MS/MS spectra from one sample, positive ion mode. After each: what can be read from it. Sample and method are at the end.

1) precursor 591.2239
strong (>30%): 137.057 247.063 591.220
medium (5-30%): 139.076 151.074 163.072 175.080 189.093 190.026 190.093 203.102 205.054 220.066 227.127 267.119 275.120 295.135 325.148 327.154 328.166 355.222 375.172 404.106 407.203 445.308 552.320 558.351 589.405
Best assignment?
Neutral losses: C12H20O10 to 267.119. Fragments with one fitting formula: 139.076 C8H11O2+. Elutes at 5.3 min.

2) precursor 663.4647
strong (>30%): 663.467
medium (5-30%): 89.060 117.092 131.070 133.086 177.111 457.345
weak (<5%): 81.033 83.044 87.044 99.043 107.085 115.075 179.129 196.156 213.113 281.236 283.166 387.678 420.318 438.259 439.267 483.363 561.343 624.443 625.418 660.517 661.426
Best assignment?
Tentative composition C33H68NaO11+. This ion alone may not settle the call. Elutes at 6.8 min.

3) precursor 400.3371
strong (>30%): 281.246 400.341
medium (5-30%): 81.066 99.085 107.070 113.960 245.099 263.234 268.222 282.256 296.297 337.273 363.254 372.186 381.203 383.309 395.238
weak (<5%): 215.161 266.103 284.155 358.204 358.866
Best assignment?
Neutral losses: NH3 to 383.309. Fragments with one fitting formula: 107.070 C4H11O3+. Elutes at 5.7 min.

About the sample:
Organism or sample type: Homo sapiens
Instrument: maXis
Study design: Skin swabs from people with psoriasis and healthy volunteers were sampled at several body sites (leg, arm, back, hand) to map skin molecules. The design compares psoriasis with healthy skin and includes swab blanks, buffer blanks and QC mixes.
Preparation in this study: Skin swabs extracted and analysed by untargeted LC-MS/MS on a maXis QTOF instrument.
Clinical group: psoriasis
Material: skin swab
Title: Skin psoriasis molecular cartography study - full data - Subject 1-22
